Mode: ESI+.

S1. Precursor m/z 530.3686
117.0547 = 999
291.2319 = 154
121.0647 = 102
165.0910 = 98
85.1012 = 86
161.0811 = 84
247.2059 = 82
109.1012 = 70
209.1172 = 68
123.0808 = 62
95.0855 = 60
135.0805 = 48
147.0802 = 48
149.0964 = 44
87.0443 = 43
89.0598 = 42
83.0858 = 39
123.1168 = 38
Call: Tentatively CCCCCCCCCc1ccc(OCCOCCOCCOCCOCCOCC(=O)OC)cc1 or a related isomer (C28H48O8, [M+NH4]+). Confidence 0.51. Retention 11.0 min.
Peak assignments: 85.1012 = C6H13+; 87.0443 = C4H7O2+; 95.0855 = C7H11+; 109.1012 = C8H13+; 117.0547 = C5H9O3+; 121.0647 = C8H9O+; 123.0808 = C8H11O+; 135.0805 = C9H11O+; 147.0802 = C10H11O+; 149.0964 = C10H13O+; 161.0811 = C7H13O4+; 165.0910 = C10H13O2+; 209.1172 = C12H17O3+; 247.2059 = C17H27O+; 291.2319 = C19H31O2+
Structure candidates for C28H48O8 [M+NH4]+, most likely first: 27% CCCCCCCCCc1ccc(OCCOCCOCCOCCOCCOCC(=O)OC)cc1; 9% CCCCCCC(C)(C)c1ccc(OCCOCCOCCOCCOCCOCC(=O)OC)cc1 (in silico); 64% something else

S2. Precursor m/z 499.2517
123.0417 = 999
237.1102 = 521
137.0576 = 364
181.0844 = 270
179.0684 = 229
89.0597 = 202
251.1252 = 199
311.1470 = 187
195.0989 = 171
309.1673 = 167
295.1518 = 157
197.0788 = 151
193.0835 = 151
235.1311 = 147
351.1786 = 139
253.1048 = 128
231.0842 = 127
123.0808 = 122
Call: C23H40NaO10+; most likely C23H40O10 as [M+Na]+. No structure assigned. This scan alone may not settle the call. Confidence 0.71. Retention 11.2 min.
Peak assignments: 89.0597 = C4H9O2+; 123.0417 = C5H8NaO2+; 123.0808 = C8H11O+; 137.0576 = C6H10NaO2+; 179.0684 = C8H12NaO3+; 181.0844 = C8H14NaO3+; 193.0835 = C9H14NaO3+; 195.0989 = C9H16NaO3+; 197.0788 = C8H14NaO4+; 231.0842 = C8H16NaO6+; 235.1311 = C12H20NaO3+; 237.1102 = C11H18NaO4+; 251.1252 = C12H20NaO4+; 253.1048 = C11H18NaO5+; 295.1518 = C14H24NaO5+; 309.1673 = C15H26NaO5+; 311.1470 = C14H24NaO6+; 351.1786 = C17H28NaO6+

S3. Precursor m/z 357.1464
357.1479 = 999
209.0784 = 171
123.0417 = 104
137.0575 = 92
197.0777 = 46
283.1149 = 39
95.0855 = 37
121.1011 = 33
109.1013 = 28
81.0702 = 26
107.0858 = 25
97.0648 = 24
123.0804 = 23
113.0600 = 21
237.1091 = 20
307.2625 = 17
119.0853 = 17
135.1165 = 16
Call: Fragments with one fitting formula: 135.1165 C10H15+, 123.0804 C8H11O+, 121.1011 C9H13+, 119.0853 C9H11+, 113.0600 C6H9O2+, 109.1013 C8H13+, 107.0858 C8H11+, 97.0648 C6H9O+, 95.0855 C7H11+, 81.0702 C6H9+. Formula: undetermined. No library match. Retention 10.7 min.

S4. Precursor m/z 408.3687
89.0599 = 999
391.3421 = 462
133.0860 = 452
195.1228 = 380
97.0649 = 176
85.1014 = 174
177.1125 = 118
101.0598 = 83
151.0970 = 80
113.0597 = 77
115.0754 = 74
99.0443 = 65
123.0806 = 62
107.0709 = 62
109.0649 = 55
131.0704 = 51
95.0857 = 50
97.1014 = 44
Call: Tentatively 2-[2-[2-(2-tetradecoxyethoxy)ethoxy]ethoxy]ethanol, CCCCCCCCCCCCCCOCCOCCOCCOCCO or a related isomer (C22H46O5, [M+NH4]+). Likely class: Organooxygen compounds. Confidence 0.66. Retention 11.4 min.
Peak assignments: 85.1014 = C6H13+; 95.0857 = C7H11+; 97.0649 = C6H9O+; 97.1014 = C7H13+; 99.0443 = C5H7O2+; 101.0598 = C5H9O2+; 107.0709 = C4H11O3+; 109.0649 = C7H9O+; 113.0597 = C6H9O2+; 115.0754 = C6H11O2+; 123.0806 = C8H11O+; 131.0704 = C6H11O3+; 151.0970 = C6H15O4+; 195.1228 = C8H19O5+; 391.3421 = C22H47O5+ (loss of NH3)
Structure candidates for C22H46O5 [M+NH4]+, most likely first: 66% 2-[2-[2-(2-tetradecoxyethoxy)ethoxy]ethoxy]ethanol, CCCCCCCCCCCCCCOCCOCCOCCOCCO; 34% something else

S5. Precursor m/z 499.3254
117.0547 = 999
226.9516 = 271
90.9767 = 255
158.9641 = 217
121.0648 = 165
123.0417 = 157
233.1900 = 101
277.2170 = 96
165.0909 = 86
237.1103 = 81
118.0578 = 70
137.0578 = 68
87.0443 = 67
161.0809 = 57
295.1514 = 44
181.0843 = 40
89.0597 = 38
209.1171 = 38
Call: Fragments with one fitting formula: 161.0809 C7H13O4+, 121.0648 C8H9O+, 117.0547 C5H9O3+, 87.0443 C4H7O2+. Formula: undetermined. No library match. Retention 10.7 min.

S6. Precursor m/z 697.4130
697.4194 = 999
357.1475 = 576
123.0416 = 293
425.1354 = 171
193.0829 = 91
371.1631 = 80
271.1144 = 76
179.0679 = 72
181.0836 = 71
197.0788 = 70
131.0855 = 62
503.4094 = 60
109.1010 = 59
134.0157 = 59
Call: Fragments with one fitting formula: 131.0855 C10H11+, 109.1010 C8H13+. Formula: undetermined. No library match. Retention 10.7 min.

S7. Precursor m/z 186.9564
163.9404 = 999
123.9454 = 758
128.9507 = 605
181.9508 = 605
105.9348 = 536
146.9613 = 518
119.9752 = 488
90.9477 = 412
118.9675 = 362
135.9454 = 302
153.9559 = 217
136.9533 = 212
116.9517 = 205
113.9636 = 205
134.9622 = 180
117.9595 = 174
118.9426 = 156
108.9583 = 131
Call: Reads as inorganic or metal-containing ion. Confidence 0.80. Retention 13.5 min.

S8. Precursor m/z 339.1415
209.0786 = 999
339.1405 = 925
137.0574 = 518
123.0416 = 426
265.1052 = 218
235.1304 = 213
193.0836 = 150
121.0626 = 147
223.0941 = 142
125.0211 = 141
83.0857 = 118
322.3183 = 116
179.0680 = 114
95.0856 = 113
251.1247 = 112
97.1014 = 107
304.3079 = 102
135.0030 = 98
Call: C15H24NaO7+; most likely C15H24O7 as [M+Na]+. No structure assigned. Confidence 0.88. Retention 12.6 min.
Peak assignments: 83.0857 = C6H11+; 95.0856 = C7H11+; 97.1014 = C7H13+; 121.0626 = C6H10NaO+; 123.0416 = C5H8NaO2+; 125.0211 = C4H6NaO3+; 137.0574 = C6H10NaO2+; 179.0680 = C8H12NaO3+; 193.0836 = C9H14NaO3+; 209.0786 = C9H14NaO4+; 223.0941 = C10H16NaO4+; 235.1304 = C12H20NaO3+; 251.1247 = C12H20NaO4+ (loss of C3H4O3); 265.1052 = C12H18NaO5+ (loss of C3H6O2); 339.1405 = C15H24NaO7+ precursor

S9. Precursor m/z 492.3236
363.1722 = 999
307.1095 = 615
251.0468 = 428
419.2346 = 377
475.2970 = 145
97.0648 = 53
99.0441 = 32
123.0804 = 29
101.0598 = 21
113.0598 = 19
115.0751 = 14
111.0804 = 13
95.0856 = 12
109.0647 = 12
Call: Tentatively bis(2,4-ditert-butylphenyl) hydrogen phosphate, CC(C)(C)c1ccc(OP(=O)(O)Oc2ccc(C(C)(C)C)cc2C(C)(C)C)c(C(C)(C)C)c1 (C28H43O4P, [M+NH4]+). Likely class: Organic phosphoric acids and derivatives. Confidence 0.63. Retention 12.1 min.
Peak assignments: 97.0648 = C6H9O+; 251.0468 = C12H12O4P+; 307.1095 = C16H20O4P+; 363.1722 = C20H28O4P+; 419.2346 = C24H36O4P+ (loss of C4H11N); 475.2970 = C28H44O4P+ (loss of NH3)
Structure candidates for C28H43O4P [M+NH4]+, most likely first: 63% bis(2,4-ditert-butylphenyl) hydrogen phosphate, CC(C)(C)c1ccc(OP(=O)(O)Oc2ccc(C(C)(C)C)cc2C(C)(C)C)c(C(C)(C)C)c1; 4% bis(2,6-ditert-butylphenyl) hydrogen phosphate, CC(C)(C)c1cccc(C(C)(C)C)c1OP(=O)(O)Oc1c(C(C)(C)C)cccc1C(C)(C)C; 3% bis(3,5-ditert-butylphenyl) hydrogen phosphate, CC(C)(C)c1cc(OP(=O)(O)Oc2cc(C(C)(C)C)cc(C(C)(C)C)c2)cc(C(C)(C)C)c1; 30% something else

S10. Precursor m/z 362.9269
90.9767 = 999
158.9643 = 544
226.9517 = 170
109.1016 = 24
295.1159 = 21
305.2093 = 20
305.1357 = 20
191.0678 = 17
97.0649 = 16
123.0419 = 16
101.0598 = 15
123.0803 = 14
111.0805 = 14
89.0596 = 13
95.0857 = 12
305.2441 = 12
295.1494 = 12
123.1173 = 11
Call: Likely salt cluster ion: C5H5O10Na6+. Confidence 0.94. Retention 10.8 min.

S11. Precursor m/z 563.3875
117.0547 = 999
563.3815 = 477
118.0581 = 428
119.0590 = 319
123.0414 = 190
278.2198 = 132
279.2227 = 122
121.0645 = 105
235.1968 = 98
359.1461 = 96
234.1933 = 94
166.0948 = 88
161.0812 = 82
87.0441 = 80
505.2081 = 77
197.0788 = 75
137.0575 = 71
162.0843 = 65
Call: Fragments with one fitting formula: 161.0812 C7H13O4+, 121.0645 C8H9O+, 117.0547 C5H9O3+, 87.0441 C4H7O2+. Formula: undetermined. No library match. Retention 10.7 min.

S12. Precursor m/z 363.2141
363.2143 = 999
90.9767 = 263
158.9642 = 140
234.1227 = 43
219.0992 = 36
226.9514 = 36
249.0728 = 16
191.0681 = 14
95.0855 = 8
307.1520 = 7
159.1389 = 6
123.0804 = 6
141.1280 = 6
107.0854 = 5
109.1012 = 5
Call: Composition C19H32NaO5+; not identified further. Another ion of the same compound would help confirm this. Retention 10.7 min.

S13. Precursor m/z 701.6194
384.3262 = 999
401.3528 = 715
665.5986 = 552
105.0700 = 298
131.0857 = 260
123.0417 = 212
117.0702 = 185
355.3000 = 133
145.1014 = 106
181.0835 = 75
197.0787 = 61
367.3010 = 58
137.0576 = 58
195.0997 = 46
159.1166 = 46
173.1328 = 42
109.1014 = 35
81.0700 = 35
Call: Tentatively CCCCCCC(O)CCCCCCCCCCC(=O)NCc1cccc(CNC(=O)CCCCCCCCCCC(O)CCCCCC)c1 or a related isomer (C44H80N2O4, [M+H]+). Likely class: Fatty Acyls. Confidence 0.52. Retention 12.1 min.
Peak assignments: 105.0700 = C8H9+; 117.0702 = C9H9+; 131.0857 = C10H11+; 145.1014 = C11H13+; 159.1166 = C12H15+; 173.1328 = C13H17+; 355.3000 = C25H39O+; 384.3262 = C26H42NO+; 401.3528 = C26H45N2O+; 665.5986 = C44H77N2O2+ (loss of 2 H2O)
Structure candidates for C44H80N2O4 [M+H]+, most likely first: 52% CCCCCCC(O)CCCCCCCCCCC(=O)NCc1cccc(CNC(=O)CCCCCCCCCCC(O)CCCCCC)c1; 48% something else

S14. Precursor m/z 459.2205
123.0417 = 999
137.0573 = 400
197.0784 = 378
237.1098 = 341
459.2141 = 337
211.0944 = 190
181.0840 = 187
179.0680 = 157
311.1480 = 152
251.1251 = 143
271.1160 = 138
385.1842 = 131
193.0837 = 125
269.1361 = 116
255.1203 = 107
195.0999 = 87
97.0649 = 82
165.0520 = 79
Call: Likely magnesium adduct ion: MgC16H38N3O8Cl+. Confidence 0.57. Retention 12.2 min.

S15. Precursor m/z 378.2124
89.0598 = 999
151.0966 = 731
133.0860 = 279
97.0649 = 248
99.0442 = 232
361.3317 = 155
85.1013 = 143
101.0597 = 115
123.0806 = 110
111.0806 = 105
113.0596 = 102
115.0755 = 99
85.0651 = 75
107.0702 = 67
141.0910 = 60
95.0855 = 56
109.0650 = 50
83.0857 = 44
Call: Best ion formula, uncertain: C17H32NO8+. Confidence 0.82. Retention 11.6 min.
Peak assignments: 83.0857 = C6H11+; 85.0651 = C5H9O+; 85.1013 = C6H13+; 89.0598 = C4H9O2+; 95.0855 = C7H11+; 97.0649 = C6H9O+; 99.0442 = C5H7O2+; 101.0597 = C5H9O2+; 107.0702 = C4H11O3+; 109.0650 = C7H9O+; 111.0806 = C7H11O+; 113.0596 = C6H9O2+; 115.0755 = C6H11O2+; 123.0806 = C8H11O+; 133.0860 = C6H13O3+; 141.0910 = C8H13O2+; 151.0966 = C6H15O4+

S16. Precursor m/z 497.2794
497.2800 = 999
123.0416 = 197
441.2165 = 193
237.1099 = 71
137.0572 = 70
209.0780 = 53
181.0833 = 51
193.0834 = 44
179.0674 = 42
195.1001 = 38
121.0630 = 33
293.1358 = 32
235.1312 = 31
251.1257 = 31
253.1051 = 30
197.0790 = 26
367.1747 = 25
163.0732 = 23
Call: Composition C28H43NaO4P+; not identified further. Another ion of the same compound would help confirm this. Retention 12.0 min.

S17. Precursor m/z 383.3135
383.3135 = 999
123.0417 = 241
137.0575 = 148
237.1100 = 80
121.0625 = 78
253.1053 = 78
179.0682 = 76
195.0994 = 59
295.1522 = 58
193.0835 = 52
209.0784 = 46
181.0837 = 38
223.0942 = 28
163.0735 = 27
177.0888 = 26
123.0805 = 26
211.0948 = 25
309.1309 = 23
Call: Tentatively 2-[2-(2-pentadecoxyethoxy)ethoxy]ethanol, CCCCCCCCCCCCCCCOCCOCCOCCO or a related isomer (C21H44O4, [M+Na]+). Another ion of the same compound would help confirm this. Confidence 0.50. Retention 11.6 min.
Peak assignments: 123.0805 = C8H11O+; 383.3135 = C21H44NaO4+ precursor

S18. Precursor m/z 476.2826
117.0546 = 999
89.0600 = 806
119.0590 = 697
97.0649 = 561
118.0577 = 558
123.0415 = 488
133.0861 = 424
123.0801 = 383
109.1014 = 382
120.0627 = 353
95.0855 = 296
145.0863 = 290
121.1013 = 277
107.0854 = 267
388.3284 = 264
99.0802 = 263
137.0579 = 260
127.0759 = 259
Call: Fragments with one fitting formula: 145.0863 C7H13O3+, 133.0861 C6H13O3+, 127.0759 C7H11O2+, 123.0801 C8H11O+, 121.1013 C9H13+, 117.0546 C5H9O3+, 109.1014 C8H13+, 107.0854 C8H11+, 99.0802 C6H11O+, 97.0649 C6H9O+, 95.0855 C7H11+, 89.0600 C4H9O2+. Formula: undetermined. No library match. Retention 10.8 min.

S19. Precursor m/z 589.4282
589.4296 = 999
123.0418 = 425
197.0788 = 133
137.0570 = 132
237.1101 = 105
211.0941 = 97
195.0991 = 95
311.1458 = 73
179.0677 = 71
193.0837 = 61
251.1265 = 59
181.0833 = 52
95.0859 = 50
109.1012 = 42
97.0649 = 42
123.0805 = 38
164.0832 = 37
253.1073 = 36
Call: Best ion formula, uncertain: C30H62NaO9+. Another ion of the same compound would help confirm this. Confidence 0.64. Retention 11.3 min.
Peak assignments: 95.0859 = C7H11+; 97.0649 = C6H9O+; 109.1012 = C8H13+; 123.0805 = C8H11O+; 589.4296 = C30H62NaO9+ precursor

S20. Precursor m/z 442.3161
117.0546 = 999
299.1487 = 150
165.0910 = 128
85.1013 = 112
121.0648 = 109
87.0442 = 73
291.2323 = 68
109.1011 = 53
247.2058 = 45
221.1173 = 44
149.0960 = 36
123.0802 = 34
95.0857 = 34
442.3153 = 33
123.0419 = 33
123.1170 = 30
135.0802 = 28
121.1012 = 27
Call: Tentatively CCCCCCCCCc1ccc(OCCOCCOCCOCC(=O)OC)cc1 or a related isomer (C24H40O6, [M+NH4]+). Likely class: Phenol ethers. Confidence 0.52. Retention 11.0 min.
Peak assignments: 85.1013 = C6H13+; 87.0442 = C4H7O2+; 109.1011 = C8H13+; 117.0546 = C5H9O3+; 121.0648 = C8H9O+; 165.0910 = C10H13O2+; 221.1173 = C13H17O3+; 247.2058 = C17H27O+; 291.2323 = C19H31O2+; 299.1487 = C15H23O6+; 442.3153 = C24H44NO6+ precursor
Structure candidates for C24H40O6 [M+NH4]+, most likely first: 43% CCCCCCCCCc1ccc(OCCOCCOCCOCC(=O)OC)cc1; 4% CCCCCCC(C)(C)c1ccc(OCCOCCOCCOCC(=O)OC)cc1 (in silico); 53% something else

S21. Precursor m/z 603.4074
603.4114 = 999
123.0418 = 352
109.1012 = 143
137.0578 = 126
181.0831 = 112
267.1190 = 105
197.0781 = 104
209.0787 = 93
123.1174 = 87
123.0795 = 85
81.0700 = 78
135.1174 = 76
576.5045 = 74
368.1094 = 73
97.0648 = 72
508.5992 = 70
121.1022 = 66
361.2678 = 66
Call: Tentatively CCCCCCCCCCCCCC(=O)OCCOCCOCCOCCOCCOCCOCCOCCO or a related isomer (C30H60O10, [M+Na]+). Another ion of the same compound would help confirm this. Confidence 0.51. Retention 11.1 min.
Peak assignments: 81.0700 = C6H9+; 97.0648 = C6H9O+; 109.1012 = C8H13+; 123.0418 = C5H8NaO2+; 123.1174 = C9H15+; 135.1174 = C10H15+; 137.0578 = C6H10NaO2+; 181.0831 = C8H14NaO3+; 197.0781 = C8H14NaO4+; 603.4114 = C30H60NaO10+ precursor

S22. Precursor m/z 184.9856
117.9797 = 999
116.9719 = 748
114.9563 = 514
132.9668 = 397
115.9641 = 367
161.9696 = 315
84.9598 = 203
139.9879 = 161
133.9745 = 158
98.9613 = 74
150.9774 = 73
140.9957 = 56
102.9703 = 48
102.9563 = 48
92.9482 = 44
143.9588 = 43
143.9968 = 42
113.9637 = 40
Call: Reads as inorganic or metal-containing ion. Confidence 0.80. Retention 13.1 min.

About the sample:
Source given for the study: environmental samples
Acquired on: Q Exactive
Setting: dark incubation experiment
Extract: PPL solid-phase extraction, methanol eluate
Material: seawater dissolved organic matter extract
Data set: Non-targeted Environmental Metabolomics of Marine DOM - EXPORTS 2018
